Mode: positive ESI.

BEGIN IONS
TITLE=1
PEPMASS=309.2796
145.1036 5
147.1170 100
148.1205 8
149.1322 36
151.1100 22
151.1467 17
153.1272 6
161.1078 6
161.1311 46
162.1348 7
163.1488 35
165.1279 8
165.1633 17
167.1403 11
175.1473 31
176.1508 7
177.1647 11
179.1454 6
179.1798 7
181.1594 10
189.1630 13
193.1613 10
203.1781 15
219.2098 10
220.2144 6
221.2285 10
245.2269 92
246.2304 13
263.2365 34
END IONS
Tentatively the lipid FA 18:2 ethyl ester (C20H36O2, [M+H]+). Estimated probability 0.60. RT = 258 s.
Annotated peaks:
  263.2365: C18H31O+
  245.2269: C18H29+
  181.1594: C12H21O+
  179.1798: C13H23+
  177.1647: C13H21+
  165.1633: C12H21+
  165.1279: C11H17O+
  163.1488: C12H19+
  153.1272: C10H17O+
  149.1322: C11H17+
  147.1170: C11H15+

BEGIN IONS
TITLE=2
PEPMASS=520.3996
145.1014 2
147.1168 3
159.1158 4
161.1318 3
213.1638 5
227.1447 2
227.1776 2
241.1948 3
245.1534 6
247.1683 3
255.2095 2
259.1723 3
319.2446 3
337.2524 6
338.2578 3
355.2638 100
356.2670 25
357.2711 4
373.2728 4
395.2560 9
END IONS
Tentative composition C31H54NO5+. Another ion of the same compound would help confirm this. Some main peaks are unassigned, so the spectrum may be mixed. RT = 260 s

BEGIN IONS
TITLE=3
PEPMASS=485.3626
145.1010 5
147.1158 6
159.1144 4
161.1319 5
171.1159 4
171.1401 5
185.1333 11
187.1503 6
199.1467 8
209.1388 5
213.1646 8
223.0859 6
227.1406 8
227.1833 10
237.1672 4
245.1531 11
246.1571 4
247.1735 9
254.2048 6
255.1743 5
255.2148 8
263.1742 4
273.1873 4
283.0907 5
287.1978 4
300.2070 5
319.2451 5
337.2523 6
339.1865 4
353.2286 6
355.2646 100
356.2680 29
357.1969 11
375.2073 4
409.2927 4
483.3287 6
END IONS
Tentative composition C31H49O4+. Another ion of the same compound would help confirm this. Estimated probability 0.83. RT = 262 s.
Annotated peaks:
  355.2646: C24H35O2+
  337.2523: C24H33O+
  255.1743: C18H23O+
  245.1531: C16H21O2+
  213.1646: C16H21+
  185.1333: C14H17+
  161.1319: C12H17+
  145.1010: C11H13+

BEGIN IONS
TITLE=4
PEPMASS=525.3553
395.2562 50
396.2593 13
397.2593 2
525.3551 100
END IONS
Tentative composition C31H50NaO5+. Another ion of the same compound would help confirm this. Estimated probability 0.85. RT = 264 s.
Annotated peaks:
  525.3551: precursor
  395.2562: C24H36NaO3+

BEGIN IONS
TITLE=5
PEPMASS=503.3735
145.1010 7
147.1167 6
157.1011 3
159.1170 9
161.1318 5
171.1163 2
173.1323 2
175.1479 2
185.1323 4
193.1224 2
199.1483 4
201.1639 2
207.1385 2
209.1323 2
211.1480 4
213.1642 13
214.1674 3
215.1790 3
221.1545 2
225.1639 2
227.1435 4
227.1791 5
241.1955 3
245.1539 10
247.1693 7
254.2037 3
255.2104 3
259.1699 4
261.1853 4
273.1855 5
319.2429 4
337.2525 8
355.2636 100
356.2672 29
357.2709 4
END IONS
Tentative composition C31H51O5+. Likely class: Steroids and steroid derivatives. Estimated probability 0.87. RT = 264 s.
Annotated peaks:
  355.2636: C24H35O2+
  273.1855: C18H25O2+
  261.1853: C17H25O2+
  259.1699: C17H23O2+
  247.1693: C16H23O2+
  245.1539: C16H21O2+
  227.1791: C17H23+
  227.1435: C16H19O+
  213.1642: C16H21+
  211.1480: C16H19+
  199.1483: C15H19+
  185.1323: C14H17+
  161.1318: C12H17+
  159.1170: C12H15+
  147.1167: C11H15+
  145.1010: C11H13+

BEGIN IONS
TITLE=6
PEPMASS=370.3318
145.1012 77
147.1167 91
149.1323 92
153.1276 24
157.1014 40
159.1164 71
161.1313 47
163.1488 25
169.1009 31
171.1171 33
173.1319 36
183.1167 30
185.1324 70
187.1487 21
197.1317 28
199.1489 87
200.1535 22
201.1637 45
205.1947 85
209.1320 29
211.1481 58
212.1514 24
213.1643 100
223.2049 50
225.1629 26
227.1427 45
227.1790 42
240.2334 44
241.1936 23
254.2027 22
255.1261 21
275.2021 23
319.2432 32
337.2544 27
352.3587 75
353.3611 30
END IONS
Tentative composition C22H44NO3+. RT = 265 s

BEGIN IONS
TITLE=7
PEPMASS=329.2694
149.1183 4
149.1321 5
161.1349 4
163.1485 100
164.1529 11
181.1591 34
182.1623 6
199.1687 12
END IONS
Tentatively 3-heptanoyloxydodecanoic acid, CCCCCCCCCC(CC(=O)O)OC(=O)CCCCCC or a related isomer (C19H36O4, [M+H]+). Likely class: Fatty Acyls. Estimated probability 0.63. RT = 268 s.
Annotated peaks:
  199.1687: C12H23O2+
  181.1591: C12H21O+
  163.1485: C12H19+
  149.1321: C11H17+
Ranked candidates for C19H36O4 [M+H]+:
  3-heptanoyloxydodecanoic acid, CCCCCCCCCC(CC(=O)O)OC(=O)CCCCCC, p=0.63
  7-heptanoyloxydodecanoic acid, CCCCCCC(=O)OC(CCCCC)CCCCCC(=O)O, p=0.11
  something else, p=0.26

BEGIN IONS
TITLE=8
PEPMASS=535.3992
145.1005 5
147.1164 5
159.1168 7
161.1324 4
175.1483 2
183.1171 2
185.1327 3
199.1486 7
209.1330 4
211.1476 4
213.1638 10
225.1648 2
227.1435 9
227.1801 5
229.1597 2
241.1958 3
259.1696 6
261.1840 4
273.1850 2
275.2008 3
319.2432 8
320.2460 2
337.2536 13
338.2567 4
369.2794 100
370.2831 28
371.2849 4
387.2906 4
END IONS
Tentative composition C32H55O6+. This scan alone may not settle the call. Some main peaks are unassigned, so the spectrum may be mixed. RT = 270 s

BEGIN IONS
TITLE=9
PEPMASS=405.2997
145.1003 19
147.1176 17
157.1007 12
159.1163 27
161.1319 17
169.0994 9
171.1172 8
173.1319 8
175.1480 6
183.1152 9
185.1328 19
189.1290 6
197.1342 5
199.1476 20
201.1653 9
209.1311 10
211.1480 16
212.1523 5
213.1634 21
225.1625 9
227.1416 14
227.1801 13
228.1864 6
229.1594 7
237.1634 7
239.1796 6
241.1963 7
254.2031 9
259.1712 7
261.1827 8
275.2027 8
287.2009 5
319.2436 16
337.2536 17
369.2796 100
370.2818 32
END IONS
Likely Cholic Acid, Methyl Ester, COC(=O)CCC(C)C1CCC2C3C(O)CC4CC(O)CCC4(C)C3CC(O)C12C or a close isomer (C25H42O5, [M+H-H2O]+). Likely class: Steroids and steroid derivatives. Estimated probability 0.72. RT = 271 s.
Annotated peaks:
  369.2796: C25H37O2+
  337.2536: C24H33O+
  319.2436: C24H31+
  287.2009: C19H27O2+
  241.1963: C18H25+
  229.1594: C16H21O+
  227.1801: C17H23+
  213.1634: C16H21+
  211.1480: C16H19+
  199.1476: C15H19+
  185.1328: C14H17+
  175.1480: C13H19+
  173.1319: C13H17+
  171.1172: C13H15+
  161.1319: C12H17+
  159.1163: C12H15+
  157.1007: C12H13+
  147.1176: C11H15+

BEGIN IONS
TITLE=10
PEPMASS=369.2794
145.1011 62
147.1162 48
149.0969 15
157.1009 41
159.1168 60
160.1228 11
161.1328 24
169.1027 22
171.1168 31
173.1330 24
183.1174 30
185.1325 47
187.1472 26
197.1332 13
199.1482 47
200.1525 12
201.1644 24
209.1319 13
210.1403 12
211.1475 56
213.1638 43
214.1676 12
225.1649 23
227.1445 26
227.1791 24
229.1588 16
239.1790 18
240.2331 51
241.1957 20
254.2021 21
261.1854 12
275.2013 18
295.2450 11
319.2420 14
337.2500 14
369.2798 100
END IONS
C25H37O2+; most likely C25H40O4 as [M+H-2H2O]+. No structure assigned. Likely class: Steroids and steroid derivatives. Estimated probability 0.83. RT = 272 s.
Annotated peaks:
  369.2798: precursor
  319.2420: C24H31+
  275.2013: C18H27O2+
  261.1854: C17H25O2+
  254.2021: C19H26+•
  241.1957: C18H25+
  239.1790: C18H23+
  229.1588: C16H21O+
  227.1791: C17H23+
  225.1649: C17H21+
  213.1638: C16H21+
  211.1475: C16H19+
  210.1403: C16H18+•
  209.1319: C16H17+
  201.1644: C15H21+
  199.1482: C15H19+
  197.1332: C15H17+
  185.1325: C14H17+
  183.1174: C14H15+
  173.1330: C13H17+
  171.1168: C13H15+
  161.1328: C12H17+
  159.1168: C12H15+
  157.1009: C12H13+
  149.0969: C10H13O+
  147.1162: C11H15+
  145.1011: C11H13+

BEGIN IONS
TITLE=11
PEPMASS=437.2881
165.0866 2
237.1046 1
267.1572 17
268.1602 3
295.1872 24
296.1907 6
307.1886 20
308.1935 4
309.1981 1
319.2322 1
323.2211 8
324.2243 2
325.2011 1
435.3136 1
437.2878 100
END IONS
Tentative composition C23H42NaO6+. Estimated probability 0.53. RT = 273 s.
Annotated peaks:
  437.2878: precursor
  325.2011: C18H29O5+
  307.1886: C16H28NaO4+
  295.1872: C15H28NaO4+
  267.1572: C13H24NaO4+

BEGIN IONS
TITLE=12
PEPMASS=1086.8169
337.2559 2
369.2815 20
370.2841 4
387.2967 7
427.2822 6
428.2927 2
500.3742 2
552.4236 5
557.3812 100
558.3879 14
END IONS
Tentative composition C64H112NO12+. Another ion of the same compound would help confirm this. Some main peaks are unassigned, so the spectrum may be mixed. RT = 274 s

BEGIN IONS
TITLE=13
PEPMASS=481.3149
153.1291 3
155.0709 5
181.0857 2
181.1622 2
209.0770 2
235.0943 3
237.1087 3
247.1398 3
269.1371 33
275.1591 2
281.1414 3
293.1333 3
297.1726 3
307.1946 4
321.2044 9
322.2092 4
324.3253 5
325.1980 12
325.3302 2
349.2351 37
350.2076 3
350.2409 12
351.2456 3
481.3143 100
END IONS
Tentative composition C25H46NaO7+. This scan alone may not settle the call. Estimated probability 0.61. RT = 274 s.
Annotated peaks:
  481.3143: precursor
  349.2351: C19H34NaO4+
  325.1980: C16H30NaO5+
  321.2044: C17H30NaO4+
  269.1371: C12H22NaO5+
  235.0943: C11H16NaO4+
  181.0857: C10H13O3+
  155.0709: C8H11O3+

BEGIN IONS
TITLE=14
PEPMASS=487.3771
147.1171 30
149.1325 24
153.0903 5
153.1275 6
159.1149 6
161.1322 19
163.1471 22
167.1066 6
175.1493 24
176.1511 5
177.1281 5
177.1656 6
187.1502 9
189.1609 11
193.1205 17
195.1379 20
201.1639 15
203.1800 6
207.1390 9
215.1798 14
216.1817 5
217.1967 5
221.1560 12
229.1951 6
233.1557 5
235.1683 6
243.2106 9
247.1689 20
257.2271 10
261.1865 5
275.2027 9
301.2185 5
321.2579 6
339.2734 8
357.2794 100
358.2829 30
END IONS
Tentative composition C31H51O4+. Likely class: Steroids and steroid derivatives. Estimated probability 0.76. RT = 282 s.
Annotated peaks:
  357.2794: C24H37O2+
  261.1865: C17H25O2+
  257.2271: C19H29+
  247.1689: C16H23O2+
  243.2106: C18H27+
  229.1951: C17H25+
  215.1798: C16H23+
  207.1390: C13H19O2+
  203.1800: C15H23+
  201.1639: C15H21+
  195.1379: C12H19O2+
  177.1281: C12H17O+
  175.1493: C13H19+
  167.1066: C10H15O2+
  161.1322: C12H17+
  153.1275: C10H17O+
  153.0903: C9H13O2+
  149.1325: C11H17+
  147.1171: C11H15+

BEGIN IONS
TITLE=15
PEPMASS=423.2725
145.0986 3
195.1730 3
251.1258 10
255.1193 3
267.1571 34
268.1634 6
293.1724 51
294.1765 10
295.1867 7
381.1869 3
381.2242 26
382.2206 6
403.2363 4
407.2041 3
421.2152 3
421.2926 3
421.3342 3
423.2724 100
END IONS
Tentative composition C22H40NaO6+. This scan alone may not settle the call. Estimated probability 0.78. RT = 285 s.
Annotated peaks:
  423.2724: precursor
  381.2242: C19H34NaO6+
  293.1724: C15H26NaO4+
  267.1571: C13H24NaO4+
  251.1258: C12H20NaO4+
  195.1730: C11H24NaO+

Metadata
Instrument: maXis
Study design: Synthetic mixtures of acyl esters were made by esterification with fatty acids of different chain lengths and analysed by LC-MS/MS to create reference MS/MS spectra. These spectra support reverse metabolomics searches of public data. No biological comparison is designed.
Method: LC-MS/MS, maXis Q-ToF, positive mode
Run type: standard
Material: synthetic acyl ester mixture with fatty acid C7:0
Title: Synthetic mixtures of acyl esters
